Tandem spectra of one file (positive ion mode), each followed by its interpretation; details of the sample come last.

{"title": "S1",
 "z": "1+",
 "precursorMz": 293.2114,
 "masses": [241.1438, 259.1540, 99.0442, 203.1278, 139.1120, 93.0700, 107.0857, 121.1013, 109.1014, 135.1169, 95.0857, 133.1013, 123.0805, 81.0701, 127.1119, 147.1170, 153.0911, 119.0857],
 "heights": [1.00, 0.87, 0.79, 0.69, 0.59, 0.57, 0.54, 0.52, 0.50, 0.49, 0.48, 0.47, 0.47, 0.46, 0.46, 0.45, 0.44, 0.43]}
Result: The ion is C18H29O3+. Estimated probability 1.00. Retention time: 2.4 min.
Annotated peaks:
- 81.0701: C6H9+
- 93.0700: C7H9+
- 95.0857: C7H11+
- 99.0442: C5H7O2+
- 107.0857: C8H11+
- 109.1014: C8H13+
- 119.0857: C9H11+
- 121.1013: C9H13+
- 123.0805: C8H11O+
- 127.1119: C8H15O+
- 133.1013: C10H13+
- 135.1169: C10H15+
- 139.1120: C9H15O+
- 147.1170: C11H15+
- 153.0911: C9H13O2+

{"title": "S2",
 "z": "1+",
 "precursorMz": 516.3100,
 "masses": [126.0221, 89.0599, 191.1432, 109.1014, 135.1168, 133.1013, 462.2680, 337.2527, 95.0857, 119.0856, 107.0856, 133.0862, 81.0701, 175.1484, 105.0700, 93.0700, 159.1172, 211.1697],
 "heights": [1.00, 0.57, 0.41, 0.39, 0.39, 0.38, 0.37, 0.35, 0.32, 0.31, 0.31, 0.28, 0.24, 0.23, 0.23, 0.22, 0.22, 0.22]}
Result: Low-mass fragments fit 159.1172 C12H15+, 135.1168 C10H15+, 133.1013 C10H13+, 133.0862 C6H13O3+, 119.0856 C9H11+, 109.1014 C8H13+, 107.0856 C8H11+, 105.0700 C8H9+, 95.0857 C7H11+, 93.0700 C7H9+, 89.0599 C4H9O2+, 81.0701 C6H9+. Possible markers: 133.0862 (polyethylene glycol unit), 89.0599 (polyethylene glycol unit). Ranked ion formulas (unconfirmed): C26H47NO7P+ (score 0.46, explains 95%); C25H46N3O6S+ (score 0.12, explains 95%). Retention time: 2.4 min.

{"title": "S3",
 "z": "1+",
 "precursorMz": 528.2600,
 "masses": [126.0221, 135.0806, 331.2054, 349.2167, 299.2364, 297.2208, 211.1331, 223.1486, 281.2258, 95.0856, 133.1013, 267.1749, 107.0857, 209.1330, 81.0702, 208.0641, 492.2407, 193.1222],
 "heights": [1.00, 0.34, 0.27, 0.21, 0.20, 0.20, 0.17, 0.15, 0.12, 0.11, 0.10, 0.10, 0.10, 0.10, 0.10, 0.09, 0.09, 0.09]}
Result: Best ion formula, uncertain: C26H42NO8S+. This scan alone may not settle the call. Estimated probability 0.76. Retention time: 2.5 min.
Annotated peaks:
- 81.0702: C6H9+
- 95.0856: C7H11+
- 107.0857: C8H11+
- 126.0221: C2H8NO3S+
- 133.1013: C10H13+
- 135.0806: C9H11O+
- 193.1222: C12H17O2+
- 208.0641: C7H14NO4S+
- 209.1330: C16H17+
- 211.1331: C12H19O3+
- 223.1486: C17H19+
- 267.1749: C19H23O+
- 281.2258: C21H29+
- 297.2208: C21H29O+
- 299.2364: C21H31O+
- 331.2054: C24H27O+
- 349.2167: C24H29O2+
- 492.2407: C26H38NO6S+

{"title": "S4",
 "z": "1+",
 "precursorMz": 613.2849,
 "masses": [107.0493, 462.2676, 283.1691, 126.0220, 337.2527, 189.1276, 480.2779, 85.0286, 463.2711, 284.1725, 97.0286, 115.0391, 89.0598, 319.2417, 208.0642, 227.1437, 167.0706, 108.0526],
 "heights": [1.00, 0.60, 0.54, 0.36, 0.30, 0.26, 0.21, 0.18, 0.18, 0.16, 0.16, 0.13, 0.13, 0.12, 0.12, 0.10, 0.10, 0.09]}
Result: Likely formula C26H45NO10S2 ([M+NH4]+, ion C26H49N2O10S2+). Class: Steroids and steroid derivatives. This scan alone may not settle the call. Estimated probability 0.87. Retention time: 2.5 min.
Annotated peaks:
- 85.0286: C4H5O2+
- 89.0598: C4H9O2+
- 97.0286: C5H5O2+
- 107.0493: C7H7O+
- 115.0391: C5H7O3+
- 126.0220: C2H8NO3S+
- 167.0706: C9H11O3+
- 189.1276: C13H17O+
- 208.0642: C7H14NO4S+
- 227.1437: C16H19O+
- 462.2676: C22H40NO9+
- 480.2779: C22H42NO10+

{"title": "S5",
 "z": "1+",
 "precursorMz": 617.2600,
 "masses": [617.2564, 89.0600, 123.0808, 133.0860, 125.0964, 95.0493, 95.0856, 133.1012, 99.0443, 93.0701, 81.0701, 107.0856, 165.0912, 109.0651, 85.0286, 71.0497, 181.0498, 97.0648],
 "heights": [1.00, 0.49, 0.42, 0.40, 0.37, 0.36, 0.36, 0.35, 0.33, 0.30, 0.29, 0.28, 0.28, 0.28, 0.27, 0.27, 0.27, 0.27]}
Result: Best ion formula, uncertain: C30H42NaO12+. This scan alone may not settle the call. Estimated probability 0.78. Retention time: 2.6 min.
Annotated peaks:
- 71.0497: C4H7O+
- 81.0701: C6H9+
- 85.0286: C4H5O2+
- 89.0600: C4H9O2+
- 93.0701: C7H9+
- 95.0493: C6H7O+
- 95.0856: C7H11+
- 97.0648: C6H9O+
- 99.0443: C5H7O2+
- 107.0856: C8H11+
- 109.0651: C7H9O+
- 123.0808: C8H11O+
- 125.0964: C8H13O+
- 133.0860: C6H13O3+
- 133.1012: C10H13+
- 165.0912: C10H13O2+
- 181.0498: C9H9O4+
- 617.2564: C30H42NaO12+ precursor

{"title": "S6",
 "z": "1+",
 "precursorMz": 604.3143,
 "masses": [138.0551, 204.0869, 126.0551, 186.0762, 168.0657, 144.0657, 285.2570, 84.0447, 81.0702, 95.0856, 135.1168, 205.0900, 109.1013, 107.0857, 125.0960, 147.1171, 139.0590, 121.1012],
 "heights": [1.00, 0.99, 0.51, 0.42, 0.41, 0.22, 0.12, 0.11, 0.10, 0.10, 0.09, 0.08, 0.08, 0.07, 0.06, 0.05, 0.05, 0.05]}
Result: Ranked ion formulas (unconfirmed): C29H50NO10S+ (score 0.55, explains 97%); C32H46NO10+ (score 0.11, explains 94%). If C29H50NO10S+: fragments: 285.2570 C21H33+, 204.0869 C8H14NO5+, 186.0762 C8H12NO4+, 168.0657 C8H10NO3+, 147.1171 C11H15+, 144.0657 C6H10NO3+, 138.0551 C7H8NO2+, 135.1168 C10H15+, 126.0551 C6H8NO2+, 125.0960 C8H13O+, 121.1012 C9H13+, 109.1013 C8H13+, 107.0857 C8H11+, 95.0856 C7H11+, 84.0447 C4H6NO+, 81.0702 C6H9+. Retention time: 2.6 min.

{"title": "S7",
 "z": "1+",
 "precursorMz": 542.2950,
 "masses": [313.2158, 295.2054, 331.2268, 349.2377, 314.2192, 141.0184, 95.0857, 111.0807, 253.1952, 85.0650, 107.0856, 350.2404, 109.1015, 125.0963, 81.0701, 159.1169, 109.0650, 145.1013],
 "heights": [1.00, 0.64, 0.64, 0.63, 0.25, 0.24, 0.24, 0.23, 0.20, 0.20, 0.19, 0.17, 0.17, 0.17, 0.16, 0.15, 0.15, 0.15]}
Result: Likely formula C27H40O10 ([M+NH4]+, ion C27H44NO10+). Class: Steroids and steroid derivatives. Estimated probability 0.89. Retention time: 2.6 min.
Annotated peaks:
- 81.0701: C6H9+
- 85.0650: C5H9O+
- 95.0857: C7H11+
- 107.0856: C8H11+
- 109.0650: C7H9O+
- 109.1015: C8H13+
- 111.0807: C7H11O+
- 125.0963: C8H13O+
- 141.0184: C6H5O4+
- 145.1013: C11H13+
- 159.1169: C12H15+
- 253.1952: C19H25+
- 295.2054: C21H27O+
- 313.2158: C21H29O2+
- 331.2268: C21H31O3+
- 349.2377: C21H33O4+
Structure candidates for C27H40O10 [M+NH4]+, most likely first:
- 0.25 CC12CC(=O)C3C(CCC4CC(O)CCC43C)C1CCC2C(=O)COC1OC(C(=O)O)C(O)C(O)C1O
- 0.15 CC12CC(=O)C3C(CCC4CC(OC5OC(C(=O)O)C(O)C(O)C5O)CCC43C)C1CCC2C(=O)CO
- 0.60 none of these

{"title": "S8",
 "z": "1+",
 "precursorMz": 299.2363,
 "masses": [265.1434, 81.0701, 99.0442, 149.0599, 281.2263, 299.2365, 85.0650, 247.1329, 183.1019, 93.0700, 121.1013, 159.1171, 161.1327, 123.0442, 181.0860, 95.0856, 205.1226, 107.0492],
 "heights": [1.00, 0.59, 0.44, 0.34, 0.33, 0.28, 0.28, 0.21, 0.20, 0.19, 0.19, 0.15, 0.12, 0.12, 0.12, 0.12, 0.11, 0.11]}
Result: The ion is C21H31O+. Retention time: 2.6 min.

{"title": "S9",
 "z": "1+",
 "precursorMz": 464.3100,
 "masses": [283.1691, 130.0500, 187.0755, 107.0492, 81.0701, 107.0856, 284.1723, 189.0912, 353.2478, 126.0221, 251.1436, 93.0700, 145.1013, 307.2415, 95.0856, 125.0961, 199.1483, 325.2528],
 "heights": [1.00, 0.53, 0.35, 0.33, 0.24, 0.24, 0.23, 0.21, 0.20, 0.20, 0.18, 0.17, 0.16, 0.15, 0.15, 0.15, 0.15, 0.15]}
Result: Low-mass fragments fit 145.1013 C11H13+, 130.0500 C5H8NO3+, 107.0856 C8H11+, 95.0856 C7H11+, 93.0700 C7H9+, 81.0701 C6H9+. Retention time: 2.6 min.

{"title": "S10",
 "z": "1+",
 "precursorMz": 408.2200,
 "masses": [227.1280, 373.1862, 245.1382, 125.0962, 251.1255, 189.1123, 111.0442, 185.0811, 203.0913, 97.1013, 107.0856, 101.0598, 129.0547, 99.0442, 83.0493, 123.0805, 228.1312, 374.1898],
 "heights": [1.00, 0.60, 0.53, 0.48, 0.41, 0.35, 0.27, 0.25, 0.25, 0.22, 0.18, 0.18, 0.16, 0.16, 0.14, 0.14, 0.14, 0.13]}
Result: Best ion formula, uncertain: C18H34NO9+. Retention time: 2.7 min.
Annotated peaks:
- 83.0493: C5H7O+
- 97.1013: C7H13+
- 99.0442: C5H7O2+
- 101.0598: C5H9O2+
- 107.0856: C8H11+
- 111.0442: C6H7O2+
- 123.0805: C8H11O+
- 125.0962: C8H13O+
- 129.0547: C6H9O3+
- 185.0811: C9H13O4+
- 189.1123: C9H17O4+
- 203.0913: C9H15O5+
- 227.1280: C12H19O4+
- 245.1382: C12H21O5+
- 373.1862: C18H29O8+

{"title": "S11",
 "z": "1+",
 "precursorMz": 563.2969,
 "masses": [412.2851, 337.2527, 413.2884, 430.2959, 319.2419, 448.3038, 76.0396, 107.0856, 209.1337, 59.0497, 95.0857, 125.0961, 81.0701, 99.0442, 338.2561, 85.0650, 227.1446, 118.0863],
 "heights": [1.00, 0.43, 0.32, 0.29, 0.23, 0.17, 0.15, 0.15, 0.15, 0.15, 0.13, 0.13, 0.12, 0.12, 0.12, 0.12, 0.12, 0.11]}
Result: Likely formula C26H43NO9S ([M+NH4]+, ion C26H47N2O9S+). Class: Steroids and steroid derivatives. Estimated probability 0.76. Retention time: 2.7 min.
Annotated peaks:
- 59.0497: C3H7O+
- 76.0396: C2H6NO2+
- 81.0701: C6H9+
- 85.0650: C5H9O+
- 95.0857: C7H11+
- 99.0442: C5H7O2+
- 107.0856: C8H11+
- 118.0863: C5H12NO2+
- 125.0961: C8H13O+
- 209.1337: C16H17+

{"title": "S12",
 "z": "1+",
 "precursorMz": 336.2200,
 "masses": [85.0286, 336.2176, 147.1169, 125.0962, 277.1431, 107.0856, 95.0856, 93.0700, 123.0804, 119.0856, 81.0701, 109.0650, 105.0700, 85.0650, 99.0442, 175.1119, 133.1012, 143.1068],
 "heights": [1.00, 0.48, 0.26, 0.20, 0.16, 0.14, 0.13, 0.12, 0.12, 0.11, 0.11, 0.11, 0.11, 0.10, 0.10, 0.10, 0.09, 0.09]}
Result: Best ion formula, uncertain: C19H30NO4+. Estimated probability 0.72. Retention time: 2.7 min.
Annotated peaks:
- 81.0701: C6H9+
- 85.0286: C4H5O2+
- 85.0650: C5H9O+
- 93.0700: C7H9+
- 95.0856: C7H11+
- 99.0442: C5H7O2+
- 105.0700: C8H9+
- 107.0856: C8H11+
- 109.0650: C7H9O+
- 119.0856: C9H11+
- 123.0804: C8H11O+
- 125.0962: C8H13O+
- 133.1012: C10H13+
- 143.1068: C8H15O2+
- 147.1169: C11H15+
- 175.1119: C12H15O+
- 277.1431: C16H21O4+
- 336.2176: C19H30NO4+ precursor

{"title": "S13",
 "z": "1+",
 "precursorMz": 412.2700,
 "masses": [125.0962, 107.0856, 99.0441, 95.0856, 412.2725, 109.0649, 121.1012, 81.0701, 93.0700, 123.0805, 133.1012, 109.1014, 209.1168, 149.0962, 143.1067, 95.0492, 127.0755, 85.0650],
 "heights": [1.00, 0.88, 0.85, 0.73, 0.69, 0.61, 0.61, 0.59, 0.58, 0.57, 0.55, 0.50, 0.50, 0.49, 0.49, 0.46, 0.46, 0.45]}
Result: Best ion formula, uncertain: C22H38NO6+. This ion alone may not settle the call. Estimated probability 0.68. Retention time: 2.8 min.
Annotated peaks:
- 81.0701: C6H9+
- 85.0650: C5H9O+
- 93.0700: C7H9+
- 95.0492: C6H7O+
- 95.0856: C7H11+
- 99.0441: C5H7O2+
- 107.0856: C8H11+
- 109.0649: C7H9O+
- 109.1014: C8H13+
- 121.1012: C9H13+
- 123.0805: C8H11O+
- 125.0962: C8H13O+
- 127.0755: C7H11O2+
- 133.1012: C10H13+
- 143.1067: C8H15O2+
- 149.0962: C10H13O+
- 209.1168: C12H17O3+
- 412.2725: C22H38NO6+ precursor

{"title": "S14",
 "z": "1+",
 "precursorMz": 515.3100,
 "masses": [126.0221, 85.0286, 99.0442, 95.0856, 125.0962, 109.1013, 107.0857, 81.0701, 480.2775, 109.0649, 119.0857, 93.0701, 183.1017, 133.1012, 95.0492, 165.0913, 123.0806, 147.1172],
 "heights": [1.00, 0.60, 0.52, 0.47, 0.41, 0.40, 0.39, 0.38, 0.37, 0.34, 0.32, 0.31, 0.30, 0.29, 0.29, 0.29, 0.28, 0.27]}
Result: Low-mass fragments fit 147.1172 C11H15+, 133.1012 C10H13+, 119.0857 C9H11+, 109.1013 C8H13+, 107.0857 C8H11+, 95.0856 C7H11+, 93.0701 C7H9+, 85.0286 C4H5O2+, 81.0701 C6H9+. Ranked ion formulas (unconfirmed): C25H49NaO7P+ (score 0.18, explains 95%); C29H43N2O6+ (score 0.09, explains 100%). Retention time: 2.9 min.

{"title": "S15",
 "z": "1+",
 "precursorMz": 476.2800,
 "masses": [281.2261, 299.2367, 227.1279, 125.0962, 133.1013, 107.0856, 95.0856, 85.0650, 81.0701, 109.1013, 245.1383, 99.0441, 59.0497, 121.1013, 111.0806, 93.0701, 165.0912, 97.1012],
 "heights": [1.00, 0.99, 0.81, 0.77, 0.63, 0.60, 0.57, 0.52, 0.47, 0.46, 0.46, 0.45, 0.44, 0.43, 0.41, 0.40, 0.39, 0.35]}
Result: Low-mass fragments fit 133.1013 C10H13+, 121.1013 C9H13+, 109.1013 C8H13+, 107.0856 C8H11+, 97.1012 C7H13+, 95.0856 C7H11+, 93.0701 C7H9+, 85.0650 C5H9O+, 81.0701 C6H9+, 59.0497 C3H7O+. Retention time: 2.9 min.

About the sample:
Organism or sample type: Homo sapiens
Mass spectrometer: Q Exactive
Method: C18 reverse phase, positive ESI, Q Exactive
Time: day 2
Material: feces
Extract: ethanol-water (9:1)
Repository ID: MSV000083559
